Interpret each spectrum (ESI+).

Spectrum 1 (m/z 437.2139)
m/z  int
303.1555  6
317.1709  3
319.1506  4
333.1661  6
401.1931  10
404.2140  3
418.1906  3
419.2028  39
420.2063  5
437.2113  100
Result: Losses from the precursor: H2O to 419.2028, 2 H2O to 401.1931. Ranked ion formulas (unconfirmed): C22H28F3N4O2+, score 0.09. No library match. Retention 258 s.

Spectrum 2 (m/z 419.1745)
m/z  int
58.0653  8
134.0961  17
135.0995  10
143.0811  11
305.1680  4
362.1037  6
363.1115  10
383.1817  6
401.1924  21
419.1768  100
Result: Losses from the precursor: C4H8 to 363.1115. Fragments with one fitting formula: 143.0811 C6H11N2O2+, 134.0961 C9H12N+, 58.0653 C3H8N+. No confident formula. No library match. Retention 267 s.

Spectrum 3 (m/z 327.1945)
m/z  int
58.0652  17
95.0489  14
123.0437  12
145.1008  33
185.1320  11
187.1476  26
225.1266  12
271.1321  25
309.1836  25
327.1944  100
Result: Losses from the precursor: H2O to 309.1836, C4H8 to 271.1321. Fragments with one fitting formula: 145.1008 C11H13+, 95.0489 C6H7O+, 58.0652 C3H8N+. No confident formula. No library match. Retention 257 s.

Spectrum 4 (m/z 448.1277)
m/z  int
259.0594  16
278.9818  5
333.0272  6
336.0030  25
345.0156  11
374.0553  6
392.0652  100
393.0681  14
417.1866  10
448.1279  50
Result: Losses from the precursor: C4H8 to 392.0652. Ranked ion formulas (unconfirmed): C18H28NO8P2+, score 0.31. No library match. Retention 269 s.

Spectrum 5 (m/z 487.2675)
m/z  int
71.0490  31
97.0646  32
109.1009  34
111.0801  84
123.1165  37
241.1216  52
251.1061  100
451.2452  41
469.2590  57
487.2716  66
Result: Fragments with one fitting formula: 123.1165 C9H15+, 111.0801 C7H11O+, 109.1009 C8H13+. No confident formula. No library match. Retention 259 s.

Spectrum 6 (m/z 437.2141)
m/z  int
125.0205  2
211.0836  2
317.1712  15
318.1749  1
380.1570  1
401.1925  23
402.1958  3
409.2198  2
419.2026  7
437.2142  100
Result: Losses from the precursor: H2O to 419.2026, 2 H2O to 401.1925. [M+Na]+ of C22H30N4O4; probably Tentoxin, CC(C)CC1NC(=O)C(C)N(C)C(=O)CNC(=O)C(=Cc2ccccc2)N(C)C1=O or a near isomer. This scan alone may not settle the call. Estimated probability 0.75. Retention 268 s.
Structure candidates for C22H30N4O4 [M+Na]+, most likely first: Tentoxin, CC(C)CC1NC(=O)C(C)N(C)C(=O)CNC(=O)C(=Cc2ccccc2)N(C)C1=O: 0.75; not listed: 0.25

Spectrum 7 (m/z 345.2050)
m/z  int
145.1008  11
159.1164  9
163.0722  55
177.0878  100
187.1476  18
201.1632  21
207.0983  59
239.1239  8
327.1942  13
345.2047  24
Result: Losses from the precursor: H2O to 327.1942. Assigned ions: 201.1632 C15H21+, 187.1476 C14H19+. The ion is C21H29O4+. Much of the strong signal is not assigned to this ion. Retention 262 s.

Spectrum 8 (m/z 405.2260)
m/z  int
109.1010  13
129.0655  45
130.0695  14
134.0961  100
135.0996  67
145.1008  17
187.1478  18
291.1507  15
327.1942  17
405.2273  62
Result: Peaks explained: 327.1942 C21H27O3+, 187.1478 C14H19+, 145.1008 C11H13+. Ion formula probably C23H33O6+. Much of the strong signal is not assigned to this ion. Retention 261 s.

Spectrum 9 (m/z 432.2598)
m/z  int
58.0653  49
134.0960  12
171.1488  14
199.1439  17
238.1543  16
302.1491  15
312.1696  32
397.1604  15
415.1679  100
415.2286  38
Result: The ion is C22H34N5O4+. Likely class: Carboxylic acids and derivatives. Estimated probability 0.94. Retention 263 s.

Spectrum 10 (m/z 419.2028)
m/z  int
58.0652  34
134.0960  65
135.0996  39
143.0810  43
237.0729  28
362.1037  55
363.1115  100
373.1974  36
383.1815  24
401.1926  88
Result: Losses from the precursor: H2O to 401.1926, 2 H2O to 383.1815, CH2O2 to 373.1974. Fragments with one fitting formula: 143.0810 C6H11N2O2+, 134.0960 C9H12N+, 58.0652 C3H8N+. No confident formula. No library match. Retention 252 s.

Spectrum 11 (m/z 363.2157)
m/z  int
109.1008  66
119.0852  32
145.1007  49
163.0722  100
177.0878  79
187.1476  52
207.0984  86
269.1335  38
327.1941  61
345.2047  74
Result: Losses from the precursor: H2O to 345.2047, 2 H2O to 327.1941. Main product ions: 345.2047 C21H29O4+, 109.1008 C8H13+. Ion C21H31O5+, likely [M+H]+ of C21H30O5; structure open. Estimated probability 0.74. Retention 261 s.

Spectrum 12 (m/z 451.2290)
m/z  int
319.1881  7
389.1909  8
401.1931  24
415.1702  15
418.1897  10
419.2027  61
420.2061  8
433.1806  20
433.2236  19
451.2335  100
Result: Losses from the precursor: CH4O to 419.2027, C5H8O4 to 319.1881. No confident formula. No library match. Retention 268 s.

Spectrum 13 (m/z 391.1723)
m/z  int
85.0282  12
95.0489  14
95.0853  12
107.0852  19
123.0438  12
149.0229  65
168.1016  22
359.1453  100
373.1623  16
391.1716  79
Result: Losses from the precursor: H2O to 373.1623, CH4O to 359.1453. Fragments: 359.1453 C18H24NaO6+, 149.0229 C8H5O3+. Ion C19H28NaO7+, likely [M+Na]+ of C19H28O7; structure open. Estimated probability 0.89. Retention 253 s.

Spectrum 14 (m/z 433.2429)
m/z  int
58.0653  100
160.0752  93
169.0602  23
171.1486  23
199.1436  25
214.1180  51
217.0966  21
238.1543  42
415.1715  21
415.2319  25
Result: Losses from the precursor: H2O to 415.2319. Peaks explained: 238.1543 C12H20N3O2+, 214.1180 C9H16N3O3+, 160.0752 C10H10NO+, 58.0653 C3H8N+. Tentatively CC(C)CC1NC(=O)C(C)N(C)C(=O)CNC(=O)C(C(O)c2ccccc2)N(C)C1=O or a related isomer (C22H32N4O5, [M+H]+). Likely class: Carboxylic acids and derivatives. Estimated probability 0.66. Retention 255 s.
Structure candidates for C22H32N4O5 [M+H]+, most likely first: CC(C)CC1NC(=O)C(C)N(C)C(=O)CNC(=O)C(C(O)c2ccccc2)N(C)C1=O: 0.66; not listed: 0.34

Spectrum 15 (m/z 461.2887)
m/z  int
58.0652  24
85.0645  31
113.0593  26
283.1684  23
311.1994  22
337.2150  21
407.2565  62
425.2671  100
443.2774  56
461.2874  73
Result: Losses from the precursor: H2O to 443.2774, 2 H2O to 425.2671, 3 H2O to 407.2565. Assigned ions: 443.2774 C27H39O5+, 425.2671 C27H37O4+, 407.2565 C27H35O3+, 85.0645 C5H9O+. Ion C27H41O6+, likely [M+H]+ of C27H40O6; structure open. Estimated probability 0.75. Retention 266 s.

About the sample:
Organism: Alternaria
Mass spectrometer: Q Exactive
Study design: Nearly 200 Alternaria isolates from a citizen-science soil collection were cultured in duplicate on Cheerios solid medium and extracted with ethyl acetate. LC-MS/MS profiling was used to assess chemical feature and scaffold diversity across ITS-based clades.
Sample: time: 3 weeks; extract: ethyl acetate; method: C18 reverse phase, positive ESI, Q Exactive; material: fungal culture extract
Study: Chemical and Genetic Fungal Diversity
Keywords: LCMS, ALTERNARIA
